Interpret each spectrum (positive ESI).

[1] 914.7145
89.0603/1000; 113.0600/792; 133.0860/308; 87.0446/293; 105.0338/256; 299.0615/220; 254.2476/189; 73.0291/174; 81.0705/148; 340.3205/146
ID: Small ions: 89.0603 C4H9O2+, 87.0446 C4H7O2+, 81.0705 C6H9+, 73.0291 C3H5O2+. Often a marker: 89.0603 (polyethylene glycol unit); isomers are possible. It comes off at 34.1 min.

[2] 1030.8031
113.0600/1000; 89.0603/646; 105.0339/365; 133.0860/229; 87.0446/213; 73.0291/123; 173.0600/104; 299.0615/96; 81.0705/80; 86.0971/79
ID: Small ions: 89.0603 C4H9O2+, 87.0446 C4H7O2+, 86.0971 C5H12N+, 81.0705 C6H9+, 73.0291 C3H5O2+. Often a marker: 89.0603 (polyethylene glycol unit); isomers are possible. It comes off at 33.9 min.

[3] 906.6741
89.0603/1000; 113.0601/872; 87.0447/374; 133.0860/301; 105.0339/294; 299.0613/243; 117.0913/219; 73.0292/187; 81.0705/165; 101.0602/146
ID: Small ions: 89.0603 C4H9O2+, 87.0447 C4H7O2+, 81.0705 C6H9+, 73.0292 C3H5O2+. Often a marker: 89.0603 (polyethylene glycol unit); isomers are possible. It comes off at 34.0 min.

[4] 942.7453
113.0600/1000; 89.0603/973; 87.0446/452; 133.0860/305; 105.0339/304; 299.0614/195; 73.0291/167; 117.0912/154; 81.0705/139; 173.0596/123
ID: Small ions: 89.0603 C4H9O2+, 87.0446 C4H7O2+, 81.0705 C6H9+, 73.0291 C3H5O2+. Often a marker: 89.0603 (polyethylene glycol unit); isomers are possible. It comes off at 34.1 min.

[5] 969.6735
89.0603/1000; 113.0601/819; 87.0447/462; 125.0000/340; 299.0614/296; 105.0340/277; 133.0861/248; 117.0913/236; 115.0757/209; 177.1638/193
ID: Small ions: 89.0603 C4H9O2+, 87.0447 C4H7O2+. Often a marker: 89.0603 (polyethylene glycol unit); isomers are possible. It comes off at 34.1 min.

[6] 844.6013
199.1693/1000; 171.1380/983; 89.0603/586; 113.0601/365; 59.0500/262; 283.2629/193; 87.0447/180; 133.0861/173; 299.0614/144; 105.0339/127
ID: Small ions: 89.0603 C4H9O2+, 87.0447 C4H7O2+, 59.0500 C3H7O+. Often a marker: 89.0603 (polyethylene glycol unit); isomers are possible. It comes off at 33.9 min.

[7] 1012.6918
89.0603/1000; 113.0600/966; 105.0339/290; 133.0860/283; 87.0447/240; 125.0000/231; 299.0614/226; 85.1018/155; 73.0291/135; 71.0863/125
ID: Small ions: 89.0603 C4H9O2+, 87.0447 C4H7O2+, 85.1018 C6H13+, 73.0291 C3H5O2+, 71.0863 C5H11+. Often a marker: 89.0603 (polyethylene glycol unit); isomers are possible. It comes off at 34.0 min.

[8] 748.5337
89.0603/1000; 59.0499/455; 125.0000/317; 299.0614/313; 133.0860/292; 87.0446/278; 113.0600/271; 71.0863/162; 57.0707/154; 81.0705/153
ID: Small ions: 89.0603 C4H9O2+, 87.0446 C4H7O2+, 81.0705 C6H9+, 71.0863 C5H11+, 59.0499 C3H7O+, 57.0707 C4H9+. Often a marker: 89.0603 (polyethylene glycol unit); isomers are possible. It comes off at 34.3 min.

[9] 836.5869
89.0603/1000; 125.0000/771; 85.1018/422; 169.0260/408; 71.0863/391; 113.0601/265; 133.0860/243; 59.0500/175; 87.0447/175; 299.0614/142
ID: Small ions: 89.0603 C4H9O2+, 87.0447 C4H7O2+, 85.1018 C6H13+, 71.0863 C5H11+, 59.0500 C3H7O+. Often a marker: 89.0603 (polyethylene glycol unit); isomers are possible. It comes off at 34.1 min.

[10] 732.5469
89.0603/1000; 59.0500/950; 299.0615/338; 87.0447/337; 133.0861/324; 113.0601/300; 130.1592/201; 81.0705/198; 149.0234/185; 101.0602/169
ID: Ion formula probably C36H78NO13+. Confidence 0.57. It comes off at 34.2 min.
Assigned peaks: 59.0500: C3H7O+; 81.0705: C6H9+; 87.0447: C4H7O2+; 89.0603: C4H9O2+; 101.0602: C5H9O2+; 113.0601: C6H9O2+

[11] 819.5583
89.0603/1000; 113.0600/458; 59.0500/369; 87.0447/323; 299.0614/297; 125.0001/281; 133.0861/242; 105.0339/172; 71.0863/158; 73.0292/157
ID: Small ions: 89.0603 C4H9O2+, 87.0447 C4H7O2+, 73.0292 C3H5O2+, 71.0863 C5H11+, 59.0500 C3H7O+. Often a marker: 89.0603 (polyethylene glycol unit); isomers are possible. It comes off at 34.2 min.

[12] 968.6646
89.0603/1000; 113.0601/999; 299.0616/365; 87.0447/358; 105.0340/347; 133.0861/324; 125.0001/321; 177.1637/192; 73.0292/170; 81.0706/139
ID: Small ions: 89.0603 C4H9O2+, 87.0447 C4H7O2+, 81.0706 C6H9+, 73.0292 C3H5O2+. Often a marker: 89.0603 (polyethylene glycol unit); isomers are possible. It comes off at 33.8 min.

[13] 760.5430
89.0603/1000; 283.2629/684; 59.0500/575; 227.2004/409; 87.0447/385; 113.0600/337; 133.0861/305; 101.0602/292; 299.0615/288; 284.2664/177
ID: Tentatively CCCCCCCCCCCC(=O)OCCOCCOCCOCCOCCOCCOCCOCCOCCOCCOCCOCCOC or a related isomer (C37H74O14, [M+NH4]+). Confidence 0.51. It comes off at 34.4 min.
Possible structures for C37H74O14 [M+NH4]+ (probability): CCCCCCCCCCCC(=O)OCCOCCOCCOCCOCCOCCOCCOCCOCCOCCOCCOCCOC 33%; other 67%
Assigned peaks: 59.0500: C3H7O+; 87.0447: C4H7O2+; 89.0603: C4H9O2+; 101.0602: C5H9O2+; 113.0600: C6H9O2+; 227.2004: C14H27O2+; 283.2629: C18H35O2+

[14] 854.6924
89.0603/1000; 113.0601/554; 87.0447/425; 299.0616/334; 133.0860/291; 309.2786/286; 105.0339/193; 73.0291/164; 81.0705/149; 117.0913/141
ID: Small ions: 89.0603 C4H9O2+, 87.0447 C4H7O2+, 81.0705 C6H9+, 73.0291 C3H5O2+. Often a marker: 89.0603 (polyethylene glycol unit); isomers are possible. It comes off at 34.5 min.

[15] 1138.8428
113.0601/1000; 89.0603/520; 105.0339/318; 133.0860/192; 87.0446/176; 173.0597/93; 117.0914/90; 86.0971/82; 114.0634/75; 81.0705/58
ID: Small ions: 89.0603 C4H9O2+, 87.0446 C4H7O2+, 86.0971 C5H12N+, 81.0705 C6H9+. Often a marker: 89.0603 (polyethylene glycol unit); isomers are possible. It comes off at 34.1 min.

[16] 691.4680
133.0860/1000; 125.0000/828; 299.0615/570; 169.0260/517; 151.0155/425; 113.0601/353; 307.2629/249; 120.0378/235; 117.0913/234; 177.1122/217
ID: Not annotated. It comes off at 34.0 min.

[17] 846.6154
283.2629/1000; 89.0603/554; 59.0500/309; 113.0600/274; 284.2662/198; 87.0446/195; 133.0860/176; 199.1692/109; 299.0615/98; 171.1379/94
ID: Small ions: 89.0603 C4H9O2+, 87.0446 C4H7O2+, 59.0500 C3H7O+. Often a marker: 89.0603 (polyethylene glycol unit); isomers are possible. It comes off at 34.2 min.

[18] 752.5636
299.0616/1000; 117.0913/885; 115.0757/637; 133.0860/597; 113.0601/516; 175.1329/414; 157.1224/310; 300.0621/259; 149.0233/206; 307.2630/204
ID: No confident match or formula. It comes off at 34.5 min.

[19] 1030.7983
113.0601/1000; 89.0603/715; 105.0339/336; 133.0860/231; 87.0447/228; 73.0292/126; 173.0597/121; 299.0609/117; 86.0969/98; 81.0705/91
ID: Small ions: 89.0603 C4H9O2+, 87.0447 C4H7O2+, 86.0969 C5H12N+, 81.0705 C6H9+, 73.0292 C3H5O2+. Often a marker: 89.0603 (polyethylene glycol unit); isomers are possible. It comes off at 34.4 min.

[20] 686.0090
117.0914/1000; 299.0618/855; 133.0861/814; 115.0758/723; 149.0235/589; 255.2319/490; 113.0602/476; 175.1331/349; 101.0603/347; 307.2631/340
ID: Unknown. It comes off at 34.3 min.

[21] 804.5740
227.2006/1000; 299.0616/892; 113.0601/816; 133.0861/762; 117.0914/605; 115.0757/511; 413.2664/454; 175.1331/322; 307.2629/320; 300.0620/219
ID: Ion formula probably C43H83NO10P+. The call may need more than this one scan. Confidence 0.61. It comes off at 33.8 min.
Assigned peaks: 113.0601: C6H9O2+; 115.0757: C6H11O2+; 117.0914: C6H13O2+; 175.1331: C9H19O3+; 227.2006: C14H27O2+; 307.2629: C20H35O2+

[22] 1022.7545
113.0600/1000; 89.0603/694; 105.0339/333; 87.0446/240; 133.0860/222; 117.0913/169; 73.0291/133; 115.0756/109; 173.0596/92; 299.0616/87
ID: Ion formula probably C51H108NO18+. The call may need more than this one scan. Confidence 0.62. It comes off at 34.2 min.
Assigned peaks: 73.0291: C3H5O2+; 87.0446: C4H7O2+; 89.0603: C4H9O2+; 105.0339: C7H5O+; 113.0600: C6H9O2+; 115.0756: C6H11O2+; 117.0913: C6H13O2+

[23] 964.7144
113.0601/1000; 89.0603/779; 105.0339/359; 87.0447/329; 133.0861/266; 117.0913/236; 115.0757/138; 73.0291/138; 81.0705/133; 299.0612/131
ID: Small ions: 89.0603 C4H9O2+, 87.0447 C4H7O2+, 81.0705 C6H9+, 73.0291 C3H5O2+. Often a marker: 89.0603 (polyethylene glycol unit); isomers are possible. It comes off at 34.0 min.

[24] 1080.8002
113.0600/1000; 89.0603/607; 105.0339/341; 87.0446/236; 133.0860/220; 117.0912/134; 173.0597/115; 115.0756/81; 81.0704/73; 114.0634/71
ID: Small ions: 89.0603 C4H9O2+, 87.0446 C4H7O2+. Often a marker: 89.0603 (polyethylene glycol unit); isomers are possible. It comes off at 34.1 min.

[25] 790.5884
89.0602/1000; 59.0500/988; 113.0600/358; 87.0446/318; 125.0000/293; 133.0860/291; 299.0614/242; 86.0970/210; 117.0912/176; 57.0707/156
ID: Ion formula probably C39H84NO14+. The call may need more than this one scan. Confidence 0.60. It comes off at 34.0 min.
Assigned peaks: 57.0707: C4H9+; 59.0500: C3H7O+; 87.0446: C4H7O2+; 89.0602: C4H9O2+; 113.0600: C6H9O2+; 117.0912: C6H13O2+

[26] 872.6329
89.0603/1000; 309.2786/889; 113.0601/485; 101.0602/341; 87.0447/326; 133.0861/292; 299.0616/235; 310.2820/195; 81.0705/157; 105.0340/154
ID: Ion formula probably C44H90NO15+. Confidence 0.71. It comes off at 34.4 min.
Possible structures for C44H86O15 [M+NH4]+ (probability): CCCCCCCCC=CCCCCCCCC(=O)OCCOCCOCCOCCOCCOCCOCCOCCOCCOCCOCCOCCOCCO (in silico) 19%; other 81%
Assigned peaks: 81.0705: C6H9+; 87.0447: C4H7O2+; 89.0603: C4H9O2+; 101.0602: C5H9O2+; 105.0340: C7H5O+; 113.0601: C6H9O2+; 309.2786: C20H37O2+

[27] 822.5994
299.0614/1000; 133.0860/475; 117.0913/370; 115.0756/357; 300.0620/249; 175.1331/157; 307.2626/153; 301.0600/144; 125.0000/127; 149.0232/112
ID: Tentatively the lipid PA 44:6 (C47H81O8P, [M+NH4]+). Confidence 0.51. It comes off at 34.3 min.
Assigned peaks: 115.0756: C6H11O2+; 117.0913: C6H13O2+; 125.0000: C2H6O4P+; 175.1331: C9H19O3+; 307.2626: C20H35O2+

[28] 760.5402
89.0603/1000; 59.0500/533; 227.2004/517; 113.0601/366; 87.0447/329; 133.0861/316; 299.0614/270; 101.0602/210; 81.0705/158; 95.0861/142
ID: Tentatively CCCCCCCCCCCC(=O)OCCOCCOCCOCCOCCOCCOCCOCCOCCOCCOCCOCCOC or a related isomer (C37H74O14, [M+NH4]+). Confidence 0.51. It comes off at 33.9 min.
Possible structures for C37H74O14 [M+NH4]+ (probability): CCCCCCCCCCCC(=O)OCCOCCOCCOCCOCCOCCOCCOCCOCCOCCOCCOCCOC 33%; other 67%
Assigned peaks: 59.0500: C3H7O+; 81.0705: C6H9+; 87.0447: C4H7O2+; 89.0603: C4H9O2+; 95.0861: C7H11+; 101.0602: C5H9O2+; 113.0601: C6H9O2+; 227.2004: C14H27O2+

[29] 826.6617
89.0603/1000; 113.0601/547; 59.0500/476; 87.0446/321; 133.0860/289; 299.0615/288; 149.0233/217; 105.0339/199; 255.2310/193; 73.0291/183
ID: Small ions: 89.0603 C4H9O2+, 87.0446 C4H7O2+, 73.0291 C3H5O2+, 59.0500 C3H7O+. Often a marker: 89.0603 (polyethylene glycol unit); isomers are possible. It comes off at 34.2 min.

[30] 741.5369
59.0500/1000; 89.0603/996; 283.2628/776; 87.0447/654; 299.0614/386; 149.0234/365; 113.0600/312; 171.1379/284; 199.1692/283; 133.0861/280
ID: Ion formula probably C38H77O13+. Another ion of the same compound would help confirm this. Confidence 0.76. It comes off at 34.5 min.
Assigned peaks: 59.0500: C3H7O+; 87.0447: C4H7O2+; 89.0603: C4H9O2+; 113.0600: C6H9O2+; 171.1379: C10H19O2+; 199.1692: C12H23O2+; 283.2628: C18H35O2+

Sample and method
Sample origin: Theonella swinhoei
MS platform: Q Exactive
Study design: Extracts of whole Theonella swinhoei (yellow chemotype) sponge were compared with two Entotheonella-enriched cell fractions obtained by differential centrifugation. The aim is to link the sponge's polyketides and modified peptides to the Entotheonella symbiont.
Strain: yellow chemotype
Study: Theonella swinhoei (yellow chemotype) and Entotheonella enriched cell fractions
